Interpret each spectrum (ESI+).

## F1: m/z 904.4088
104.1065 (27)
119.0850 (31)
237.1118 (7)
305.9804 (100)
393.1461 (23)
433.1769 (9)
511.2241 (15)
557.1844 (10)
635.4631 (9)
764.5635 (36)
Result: By mass alone: 119.0850 C9H11+, 104.1065 C5H14NO+. Often a marker: 104.1065 (choline); isomers are possible. tR 15.7 min.

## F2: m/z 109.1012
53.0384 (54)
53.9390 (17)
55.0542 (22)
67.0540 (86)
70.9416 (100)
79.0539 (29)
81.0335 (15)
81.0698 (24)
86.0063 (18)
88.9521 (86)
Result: The ion is C8H13+. May be an in-source fragment. Some main peaks are unassigned, so the spectrum may be mixed. tR 5.5 min.

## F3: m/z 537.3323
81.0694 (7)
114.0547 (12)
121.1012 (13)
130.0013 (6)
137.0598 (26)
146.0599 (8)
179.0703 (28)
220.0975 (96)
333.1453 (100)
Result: By mass alone: 137.0598 C8H9O2+, 121.1012 C9H13+, 114.0547 C5H8NO2+, 81.0694 C6H9+. tR 11.2 min.

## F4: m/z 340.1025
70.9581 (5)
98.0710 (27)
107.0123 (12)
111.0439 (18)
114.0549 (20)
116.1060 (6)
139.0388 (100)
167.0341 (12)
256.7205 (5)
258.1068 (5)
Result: Tentative composition C15H18NO8+. Estimated probability 0.83. tR 7.1 min.
Fragment ions: m/z 111.0439 C6H7O2+ | m/z 139.0388 C7H7O3+ | m/z 167.0341 C8H7O4+ (loss of C7H11NO4)

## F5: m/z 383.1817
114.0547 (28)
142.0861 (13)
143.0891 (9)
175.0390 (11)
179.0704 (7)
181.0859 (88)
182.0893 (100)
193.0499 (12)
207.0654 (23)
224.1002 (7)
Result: Formula candidates: C18H27N2O7+ 0.67. Under C18H27N2O7+: fragments: 207.0654 C11H11O4+, 193.0499 C10H9O4+, 181.0859 C10H13O3+, 179.0704 C10H11O3+, 175.0390 C10H7O3+, 142.0861 C7H12NO2+, 114.0547 C5H8NO2+. tR 6.7 min.

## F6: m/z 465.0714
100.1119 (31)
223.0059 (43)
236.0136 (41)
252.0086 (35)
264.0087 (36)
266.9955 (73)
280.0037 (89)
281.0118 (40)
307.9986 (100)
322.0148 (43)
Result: By mass alone: 100.1119 C6H14N+. Formula candidates: C18H17N4O9S+ 0.19. tR 7.0 min.

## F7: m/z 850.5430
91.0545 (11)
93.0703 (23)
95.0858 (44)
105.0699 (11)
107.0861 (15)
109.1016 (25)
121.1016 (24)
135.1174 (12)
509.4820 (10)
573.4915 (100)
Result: The ion is C43H81NO13P+. Likely class: Glycerophospholipids. Estimated probability 0.99. tR 12.7 min.
Fragment ions: m/z 91.0545 C7H7+ | m/z 93.0703 C7H9+ | m/z 95.0858 C7H11+ | m/z 105.0699 C8H9+ | m/z 107.0861 C8H11+ | m/z 109.1016 C8H13+ | m/z 121.1016 C9H13+ | m/z 135.1174 C10H15+

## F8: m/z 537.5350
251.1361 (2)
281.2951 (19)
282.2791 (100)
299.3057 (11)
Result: [M+H]+ of C34H68N2O2; probably N-[2-(hexadecanoylamino)ethyl]hexadecanamide, CCCCCCCCCCCCCCCC(=O)NCCNC(=O)CCCCCCCCCCCCCCC or a near isomer. Likely class: Fatty Acyls. Estimated probability 0.73. tR 14.8 min.
Fragment ions: m/z 281.2951 C18H37N2+ | m/z 282.2791 C18H36NO+ | m/z 299.3057 C18H39N2O+
Ranked candidates for C34H68N2O2 [M+H]+: N-[2-(hexadecanoylamino)ethyl]hexadecanamide, CCCCCCCCCCCCCCCC(=O)NCCNC(=O)CCCCCCCCCCCCCCC: 0.73 | 2-hexyl-N-[2-(2-hexyldecanoylamino)ethyl]decanamide, CCCCCCCCC(CCCCCC)C(=O)NCCNC(=O)C(CCCCCC)CCCCCCCC: 0.04 | not listed: 0.23

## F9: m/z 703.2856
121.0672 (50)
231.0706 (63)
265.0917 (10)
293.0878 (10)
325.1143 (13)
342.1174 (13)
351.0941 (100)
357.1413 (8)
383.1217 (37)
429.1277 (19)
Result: Ion C38H43N2O11+, likely [M+H]+ of C38H42N2O11; structure open. Likely class: Aryltetralin lignans. This scan alone may not settle the call. Estimated probability 0.85. tR 6.6 min.
Fragment ions: m/z 231.0706 C6H15O9+ | m/z 265.0917 C10H17O8+ | m/z 293.0878 C14H15NO6+• | m/z 325.1143 C15H19NO7+• | m/z 342.1174 C15H20NO8+ | m/z 351.0941 C16H17NO8+• | m/z 383.1217 C20H19N2O6+ | m/z 429.1277 C21H21N2O8+

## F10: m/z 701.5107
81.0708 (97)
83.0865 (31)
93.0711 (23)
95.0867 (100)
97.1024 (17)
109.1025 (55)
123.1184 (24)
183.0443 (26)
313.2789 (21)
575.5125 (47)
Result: Tentative composition C39H74O8P+. tR 14.9 min.

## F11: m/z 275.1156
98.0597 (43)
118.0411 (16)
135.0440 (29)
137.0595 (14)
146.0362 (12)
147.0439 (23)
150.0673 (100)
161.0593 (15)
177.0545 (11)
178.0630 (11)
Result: Formula candidates: C11H20N2O4P+ 0.75. Top candidate: [M+H]+ of C11H19N2O4P. Under C11H20N2O4P+: assigned ions: 178.0630 C6H13NO3P+, 98.0597 C5H8NO+. tR 7.1 min.

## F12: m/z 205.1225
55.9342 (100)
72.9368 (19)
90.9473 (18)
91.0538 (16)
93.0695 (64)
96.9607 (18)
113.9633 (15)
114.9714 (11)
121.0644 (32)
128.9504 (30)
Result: Tentative composition C13H17O2+. May be an in-source fragment. Some main peaks are unassigned, so the spectrum may be mixed. tR 6.4 min.

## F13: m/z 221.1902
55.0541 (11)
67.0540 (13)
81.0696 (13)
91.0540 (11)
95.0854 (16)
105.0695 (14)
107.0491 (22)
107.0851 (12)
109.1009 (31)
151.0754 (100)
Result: Ion C15H25O+, likely [M+H]+ of C15H24O; structure open. Estimated probability 1.00. tR 8.0 min.
Fragment ions: m/z 55.0541 C4H7+ (loss of C11H18O) | m/z 67.0540 C5H7+ (loss of C10H18O) | m/z 81.0696 C6H9+ (loss of C9H16O) | m/z 91.0540 C7H7+ (loss of C8H18O) | m/z 95.0854 C7H11+ (loss of C8H14O) | m/z 105.0695 C8H9+ (loss of C7H16O) | m/z 107.0491 C7H7O+ (loss of C8H18) | m/z 107.0851 C8H11+ (loss of C7H14O) | m/z 109.1009 C8H13+ (loss of C7H12O)
Ranked candidates for C15H24O [M+H]+: b-Caryophyllene oxide, C=C1CCC2OC2(C)CCC2C1CC2(C)C: 0.15 | not listed: 0.85

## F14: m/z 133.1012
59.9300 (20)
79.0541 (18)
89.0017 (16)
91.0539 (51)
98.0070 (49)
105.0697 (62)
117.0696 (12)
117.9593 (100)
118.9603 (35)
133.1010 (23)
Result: The ion is C10H13+. Some main peaks are unassigned, so the spectrum may be mixed. tR 12.0 min.

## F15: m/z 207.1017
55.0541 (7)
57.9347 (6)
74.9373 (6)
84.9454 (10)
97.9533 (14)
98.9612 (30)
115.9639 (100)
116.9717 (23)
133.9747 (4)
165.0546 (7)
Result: Tentative composition C12H15O3+. The call may need more than this one scan. Some main peaks are unassigned, so the spectrum may be mixed. tR 12.6 min.

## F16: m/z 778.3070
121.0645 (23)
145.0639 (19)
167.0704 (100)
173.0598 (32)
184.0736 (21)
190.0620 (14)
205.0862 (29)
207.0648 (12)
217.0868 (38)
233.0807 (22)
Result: By mass alone: 167.0704 C9H11O3+, 121.0645 C8H9O+. tR 6.2 min.

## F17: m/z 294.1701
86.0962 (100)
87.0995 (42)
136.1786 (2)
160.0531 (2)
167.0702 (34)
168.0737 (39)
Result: Tentative composition C16H24NO4+. Estimated probability 0.83. tR 6.5 min.
Fragment ions: m/z 86.0962 C5H12N+ | m/z 167.0702 C9H11O3+ (loss of C7H13NO)

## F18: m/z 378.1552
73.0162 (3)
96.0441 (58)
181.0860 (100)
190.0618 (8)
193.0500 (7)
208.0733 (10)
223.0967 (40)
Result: Ion C19H24NO7+, likely [M+H]+ of C19H23NO7; structure open. Estimated probability 0.86. tR 8.4 min.
Fragment ions: m/z 96.0441 C5H6NO+ | m/z 181.0860 C10H13O3+ (loss of C9H11NO4) | m/z 193.0500 C10H9O4+ (loss of C9H15NO3) | m/z 223.0967 C12H15O4+ (loss of C7H9NO3)

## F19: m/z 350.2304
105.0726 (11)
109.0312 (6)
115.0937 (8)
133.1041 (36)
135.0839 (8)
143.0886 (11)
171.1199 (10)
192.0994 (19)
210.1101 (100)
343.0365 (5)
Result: Tentative composition C18H33NNaO4+. Estimated probability 0.54. tR 11.3 min.
Fragment ions: m/z 192.0994 C9H15NNaO2+ (loss of C9H18O2) | m/z 210.1101 C9H17NNaO3+ (loss of C9H16O)

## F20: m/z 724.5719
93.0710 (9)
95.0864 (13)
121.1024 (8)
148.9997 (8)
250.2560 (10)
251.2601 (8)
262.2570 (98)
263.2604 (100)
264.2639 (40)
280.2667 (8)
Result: Tentative composition C42H78NO8+. This ion alone may not settle the call. Some main peaks are unassigned, so the spectrum may be mixed. tR 15.7 min.

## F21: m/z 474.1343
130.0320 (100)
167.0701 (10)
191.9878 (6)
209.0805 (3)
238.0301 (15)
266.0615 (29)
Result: By mass alone: 167.0701 C9H11O3+. Formula candidates: C25H25NNaO5S+ 0.15. tR 8.1 min.

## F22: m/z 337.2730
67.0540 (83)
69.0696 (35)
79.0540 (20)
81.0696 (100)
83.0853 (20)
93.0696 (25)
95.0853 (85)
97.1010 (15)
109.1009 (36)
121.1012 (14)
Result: Probably MG 18:2, C21H38O4, as [M+H-H2O]+. Estimated probability 0.90. tR 15.9 min.
Fragment ions: m/z 67.0540 C5H7+ | m/z 69.0696 C5H9+ | m/z 79.0540 C6H7+ | m/z 81.0696 C6H9+ | m/z 83.0853 C6H11+ | m/z 93.0696 C7H9+ | m/z 95.0853 C7H11+ | m/z 97.1010 C7H13+ | m/z 109.1009 C8H13+ | m/z 121.1012 C9H13+

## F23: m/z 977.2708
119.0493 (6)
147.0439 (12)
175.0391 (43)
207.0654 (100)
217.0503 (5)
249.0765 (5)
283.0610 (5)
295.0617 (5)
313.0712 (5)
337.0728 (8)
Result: Tentative composition C48H49O22+. Estimated probability 0.71. tR 6.0 min.
Fragment ions: m/z 119.0493 C8H7O+ | m/z 147.0439 C9H7O2+ | m/z 175.0391 C10H7O3+ | m/z 207.0654 C11H11O4+ | m/z 313.0712 C17H13O6+

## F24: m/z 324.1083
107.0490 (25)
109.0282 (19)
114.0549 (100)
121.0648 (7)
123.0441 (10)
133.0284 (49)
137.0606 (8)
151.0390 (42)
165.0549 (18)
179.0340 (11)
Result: Ion C15H18NO7+, likely [M+H]+ of C15H17NO7; structure open. Estimated probability 0.84. tR 5.8 min.
Fragment ions: m/z 107.0490 C7H7O+ | m/z 109.0282 C6H5O2+ | m/z 114.0549 C5H8NO2+ | m/z 121.0648 C8H9O+ | m/z 123.0441 C7H7O2+ | m/z 133.0284 C8H5O2+ (loss of C7H13NO5) | m/z 151.0390 C8H7O3+ (loss of C7H11NO4) | m/z 165.0549 C9H9O3+ (loss of C6H9NO4) | m/z 179.0340 C9H7O4+ (loss of C6H11NO3)

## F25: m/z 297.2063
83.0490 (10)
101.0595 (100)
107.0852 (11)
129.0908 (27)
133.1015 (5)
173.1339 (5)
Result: Formula candidates: C17H29O4+ 0.86. Top candidate: [M+H]+ of C17H28O4. Under C17H29O4+: fragments: 133.1015 C10H13+, 129.0908 C7H13O2+, 107.0852 C8H11+, 101.0595 C5H9O2+, 83.0490 C5H7O+. tR 10.0 min.

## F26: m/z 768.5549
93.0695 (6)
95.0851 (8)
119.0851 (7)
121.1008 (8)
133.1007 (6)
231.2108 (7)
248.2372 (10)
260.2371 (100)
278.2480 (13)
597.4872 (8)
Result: Probably PE 38:4, C43H78NO8P, as [M+H]+. Estimated probability 0.76. tR 16.3 min.
Fragment ions: m/z 93.0695 C7H9+ | m/z 95.0851 C7H11+ | m/z 119.0851 C9H11+ | m/z 121.1008 C9H13+ | m/z 133.1007 C10H13+ | m/z 231.2108 C17H27+ | m/z 248.2372 C17H30N+ | m/z 260.2371 C18H30N+ | m/z 278.2480 C18H32NO+ | m/z 597.4872 C39H65O4+ (loss of C4H14NO4P)

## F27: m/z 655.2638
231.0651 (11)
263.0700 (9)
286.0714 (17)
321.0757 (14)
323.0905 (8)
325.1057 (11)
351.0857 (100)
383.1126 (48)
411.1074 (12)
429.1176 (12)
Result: Ion C37H39N2O9+, likely [M+H]+ of C37H38N2O9; structure open. Estimated probability 0.79. tR 6.8 min.
Fragment ions: m/z 231.0651 C13H11O4+ | m/z 263.0700 C17H11O3+ | m/z 286.0714 C15H12NO5+ | m/z 321.0757 C19H13O5+ | m/z 323.0905 C19H15O5+ | m/z 325.1057 C19H17O5+ | m/z 351.0857 C20H15O6+ | m/z 383.1126 C21H19O7+ | m/z 411.1074 C22H19O8+ | m/z 429.1176 C22H21O9+
Ranked candidates: COc1cc(C2c3cc4c(cc3C(NC(Cc3ccccc3)C(=O)OCc3ccccc3)C3COC(=O)C23)OCO4)cc(OC)c1O as [M+NH4]+: 0.05 | COc1cc(C=C(C(=O)NCCc2ccc(O)cc2)c2cc(C=CC(=O)NCCc3ccc(O)cc3)cc(OC)c2O)cc(OC)c1O as [M+H]+ (in silico): 0.05 | COc1cc(C=C(C(=O)NCCc2ccc(O)cc2)C(=Cc2cc(OC)c(O)c(OC)c2)C(=O)NCCc2ccc(O)cc2)ccc1O as [M+H]+ (in silico): 0.04 | not listed: 0.86

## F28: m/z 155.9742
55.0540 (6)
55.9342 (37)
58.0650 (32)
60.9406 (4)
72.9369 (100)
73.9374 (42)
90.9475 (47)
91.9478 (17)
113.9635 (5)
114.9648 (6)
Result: Reads as inorganic or metal-containing ion. Estimated probability 0.80. tR 7.0 min.

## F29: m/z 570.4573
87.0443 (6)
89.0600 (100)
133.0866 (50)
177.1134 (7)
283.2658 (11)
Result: Tentative composition C29H64NO9+. The call may need more than this one scan. Estimated probability 0.68. tR 15.2 min.
Fragment ions: m/z 87.0443 C4H7O2+ | m/z 89.0600 C4H9O2+ | m/z 133.0866 C6H13O3+

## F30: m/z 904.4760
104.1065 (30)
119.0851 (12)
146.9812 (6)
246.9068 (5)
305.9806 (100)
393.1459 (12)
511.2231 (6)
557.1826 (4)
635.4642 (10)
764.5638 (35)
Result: By mass alone: 119.0851 C9H11+, 104.1065 C5H14NO+. Often a marker: 104.1065 (choline); isomers are possible. tR 15.7 min.

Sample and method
Source: Piper
Instrument: Orbitrap ID-X
Preparation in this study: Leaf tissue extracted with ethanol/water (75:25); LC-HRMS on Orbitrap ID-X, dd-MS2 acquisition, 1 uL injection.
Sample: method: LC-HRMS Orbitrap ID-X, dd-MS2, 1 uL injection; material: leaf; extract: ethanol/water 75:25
Project: Piper Plants LC-HRMS Screening
Repository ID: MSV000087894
